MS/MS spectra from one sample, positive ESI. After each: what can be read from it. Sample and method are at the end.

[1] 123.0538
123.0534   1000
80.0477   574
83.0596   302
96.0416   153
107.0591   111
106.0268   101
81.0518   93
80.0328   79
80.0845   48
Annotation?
Losses from the precursor: NH3 to 106.0268, HCN to 96.0416, HNCO to 80.0477. Fragments with one fitting formula: 107.0591 C6H7N2+, 83.0596 C4H7N2+. Elutes at 6.7 min.

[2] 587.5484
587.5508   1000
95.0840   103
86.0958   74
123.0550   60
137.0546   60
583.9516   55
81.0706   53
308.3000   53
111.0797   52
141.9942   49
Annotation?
Fragments with one fitting formula: 123.0550 C6H7N2O+, 111.0797 C7H11O+, 86.0958 C5H12N+. Elutes at 6.7 min.

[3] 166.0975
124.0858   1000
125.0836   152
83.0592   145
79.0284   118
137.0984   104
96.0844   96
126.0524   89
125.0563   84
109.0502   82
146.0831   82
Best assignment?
Losses from the precursor: C2H2O to 124.0858. Likely formula C8H11N3O ([M+H]+, ion C8H12N3O+). A better scan would help confirm this. Estimated probability 0.90. Elutes at 6.7 min.
Structure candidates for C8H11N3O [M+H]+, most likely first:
  1-(4,6-dimethyl-1,3,5-triazin-2-yl)propan-2-one, CC(=O)Cc1nc(C)nc(C)n1, p=0.17
  CC(=O)Nc1cnc(C)nc1C (in silico), p=0.09
  something else, p=0.74

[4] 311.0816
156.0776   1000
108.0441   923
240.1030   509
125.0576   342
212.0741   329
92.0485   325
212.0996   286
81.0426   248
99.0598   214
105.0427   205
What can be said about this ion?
Composition C12H15N4O4S+; not identified further. A better scan would help confirm this. Elutes at 7.0 min.

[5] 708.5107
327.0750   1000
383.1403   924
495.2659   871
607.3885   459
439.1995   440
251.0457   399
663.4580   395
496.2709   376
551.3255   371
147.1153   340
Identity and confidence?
Fragments with one fitting formula: 147.1153 C11H15+. Elutes at 7.1 min.

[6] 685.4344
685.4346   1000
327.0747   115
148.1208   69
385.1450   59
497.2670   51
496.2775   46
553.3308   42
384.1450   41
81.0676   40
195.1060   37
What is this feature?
Composition C42H63NaO4P+; not identified further. Another ion of the same compound would help confirm this. Elutes at 7.1 min.

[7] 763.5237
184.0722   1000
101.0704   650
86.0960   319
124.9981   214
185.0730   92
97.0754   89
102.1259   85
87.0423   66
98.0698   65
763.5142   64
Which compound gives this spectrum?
Fragments with one fitting formula: 101.0704 C4H9N2O+, 97.0754 C5H9N2+, 86.0960 C5H12N+. Elutes at 7.1 min.

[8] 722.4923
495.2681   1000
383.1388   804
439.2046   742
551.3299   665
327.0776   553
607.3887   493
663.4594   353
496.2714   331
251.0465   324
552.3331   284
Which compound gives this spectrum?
Tentative composition C37H73NO10P+. A better scan would help confirm this. Elutes at 7.1 min.

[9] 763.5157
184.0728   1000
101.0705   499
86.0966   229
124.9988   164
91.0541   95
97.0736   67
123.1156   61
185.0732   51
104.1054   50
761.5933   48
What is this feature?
Fragments with one fitting formula: 101.0705 C4H9N2O+, 91.0541 C7H7+, 86.0966 C5H12N+. Elutes at 7.1 min.

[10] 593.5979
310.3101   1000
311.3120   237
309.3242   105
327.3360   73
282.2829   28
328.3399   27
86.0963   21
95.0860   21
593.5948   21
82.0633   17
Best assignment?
Composition C38H77N2O2+; not identified further. A better scan would help confirm this. Elutes at 7.1 min.

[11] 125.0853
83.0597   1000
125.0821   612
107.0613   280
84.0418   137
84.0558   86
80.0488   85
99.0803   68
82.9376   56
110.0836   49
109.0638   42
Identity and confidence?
Not annotated. Elutes at 7.3 min.

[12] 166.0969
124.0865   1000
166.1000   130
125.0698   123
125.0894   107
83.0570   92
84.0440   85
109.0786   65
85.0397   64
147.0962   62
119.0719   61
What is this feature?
Losses from the precursor: C2H2O to 124.0865. Likely formula C8H11N3O ([M+H]+, ion C8H12N3O+). A better scan would help confirm this. Estimated probability 0.84. Elutes at 7.3 min.
Structure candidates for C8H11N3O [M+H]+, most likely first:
  N-(2,5-dimethylpyrimidin-4-yl)acetamide, CC(=O)Nc1nc(C)ncc1C (in silico), p=0.08
  CC(=O)Nc1cnc(C)nc1C (in silico), p=0.04
  CC(=O)Nc1nc(C)cnc1C (in silico), p=0.03
  something else, p=0.85

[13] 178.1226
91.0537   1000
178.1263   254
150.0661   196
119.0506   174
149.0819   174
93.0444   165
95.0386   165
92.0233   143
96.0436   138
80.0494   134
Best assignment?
Likely formula C11H15NO ([M+H]+, ion C11H16NO+). Elutes at 7.4 min.

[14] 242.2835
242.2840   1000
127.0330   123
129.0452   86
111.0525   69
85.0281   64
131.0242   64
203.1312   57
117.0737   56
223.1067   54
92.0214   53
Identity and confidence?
Tentative composition C16H36N+. Elutes at 7.6 min.

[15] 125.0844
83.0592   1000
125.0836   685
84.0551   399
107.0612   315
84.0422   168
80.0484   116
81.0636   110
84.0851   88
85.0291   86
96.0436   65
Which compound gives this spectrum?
Fragments with one fitting formula: 96.0436 C5H6NO+, 80.0484 C5H6N+. Elutes at 7.8 min.

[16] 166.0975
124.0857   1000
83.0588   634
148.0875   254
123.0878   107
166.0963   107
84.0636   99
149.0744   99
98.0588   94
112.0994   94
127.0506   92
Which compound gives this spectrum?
Losses from the precursor: C2H2O to 124.0857. Likely formula C8H11N3O ([M+H]+, ion C8H12N3O+). Estimated probability 0.79. Elutes at 7.8 min.
Structure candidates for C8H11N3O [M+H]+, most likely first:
  CC(=O)Nc1cc(C)cc(N)n1 (in silico), p=0.06
  N-(2,4-diaminophenyl)acetamide, CC(=O)Nc1ccc(N)cc1N, p=0.04
  CC(=O)Nc1ccc(C)c(N)n1 (in silico), p=0.03
  CC(=O)Nc1nc(N)ccc1C (in silico), p=0.03
  something else, p=0.84

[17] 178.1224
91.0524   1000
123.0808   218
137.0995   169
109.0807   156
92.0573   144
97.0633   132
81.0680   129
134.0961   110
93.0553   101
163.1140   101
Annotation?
Likely formula C11H15NO ([M+H]+, ion C11H16NO+). Much of the strong signal is not assigned to this ion. Elutes at 7.9 min.

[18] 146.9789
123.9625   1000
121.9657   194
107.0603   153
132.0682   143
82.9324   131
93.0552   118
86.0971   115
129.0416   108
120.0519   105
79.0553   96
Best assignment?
Likely inorganic or metal-containing ion. A better scan would help confirm this. Estimated probability 0.78. Elutes at 8.2 min.

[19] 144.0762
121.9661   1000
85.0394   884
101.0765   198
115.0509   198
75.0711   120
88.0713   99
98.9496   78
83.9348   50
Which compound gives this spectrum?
Tentative composition C5H10N3O2+. Much of the strong signal is not assigned to this ion. Elutes at 8.3 min.

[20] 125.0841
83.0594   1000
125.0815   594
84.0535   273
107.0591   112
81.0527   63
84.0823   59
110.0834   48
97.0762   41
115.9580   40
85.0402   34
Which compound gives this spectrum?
Not annotated. Elutes at 8.3 min.

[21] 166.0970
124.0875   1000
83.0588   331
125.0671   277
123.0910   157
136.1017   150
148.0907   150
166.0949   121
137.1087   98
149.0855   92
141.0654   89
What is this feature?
Losses from the precursor: HNCO to 123.0910. Composition C8H12N3O+; not identified further. A better scan would help confirm this. Elutes at 8.4 min.

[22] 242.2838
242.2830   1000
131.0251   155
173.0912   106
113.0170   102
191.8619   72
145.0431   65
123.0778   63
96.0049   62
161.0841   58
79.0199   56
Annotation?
Composition C16H36N+; not identified further. Elutes at 8.5 min.

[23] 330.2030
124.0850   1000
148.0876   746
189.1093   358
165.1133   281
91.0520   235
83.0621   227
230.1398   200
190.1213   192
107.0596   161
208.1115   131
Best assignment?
Fragments with one fitting formula: 107.0596 C6H7N2+. Elutes at 8.7 min.

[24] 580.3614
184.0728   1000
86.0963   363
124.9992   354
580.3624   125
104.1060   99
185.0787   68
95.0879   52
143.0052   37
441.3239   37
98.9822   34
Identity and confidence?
Likely formula C28H54NO9P ([M+H]+, ion C28H55NO9P+). Estimated probability 0.77. Elutes at 8.8 min.

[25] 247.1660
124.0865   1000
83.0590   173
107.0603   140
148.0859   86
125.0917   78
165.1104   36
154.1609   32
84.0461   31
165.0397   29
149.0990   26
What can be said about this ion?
Composition C12H19N6+; not identified further. A better scan would help confirm this. Estimated probability 0.97. Elutes at 8.8 min.

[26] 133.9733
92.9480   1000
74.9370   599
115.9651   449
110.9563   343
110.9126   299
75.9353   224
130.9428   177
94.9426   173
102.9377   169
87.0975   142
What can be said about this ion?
Likely inorganic or metal-containing ion. Estimated probability 0.80. Elutes at 8.9 min.

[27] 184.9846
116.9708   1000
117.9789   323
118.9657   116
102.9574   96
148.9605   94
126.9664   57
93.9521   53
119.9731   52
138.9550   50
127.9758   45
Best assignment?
Likely inorganic or metal-containing ion. Estimated probability 0.80. Elutes at 8.9 min.

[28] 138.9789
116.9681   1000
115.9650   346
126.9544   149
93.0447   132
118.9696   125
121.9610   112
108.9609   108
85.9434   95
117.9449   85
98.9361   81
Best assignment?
Likely inorganic or metal-containing ion. Estimated probability 0.80. Elutes at 8.9 min.

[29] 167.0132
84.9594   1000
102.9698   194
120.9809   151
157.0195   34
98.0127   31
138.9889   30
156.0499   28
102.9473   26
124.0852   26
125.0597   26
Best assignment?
Likely inorganic or metal-containing ion. Estimated probability 0.80. Elutes at 9.1 min.

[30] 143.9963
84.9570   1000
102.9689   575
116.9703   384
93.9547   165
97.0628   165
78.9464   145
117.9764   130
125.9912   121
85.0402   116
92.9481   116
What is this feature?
Likely inorganic or metal-containing ion. Estimated probability 0.65. Elutes at 9.1 min.

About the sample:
Instrument: maXis
Study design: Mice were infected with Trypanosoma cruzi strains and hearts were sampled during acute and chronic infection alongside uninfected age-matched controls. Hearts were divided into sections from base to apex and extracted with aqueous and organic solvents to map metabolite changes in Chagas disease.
Run type: blank
Title: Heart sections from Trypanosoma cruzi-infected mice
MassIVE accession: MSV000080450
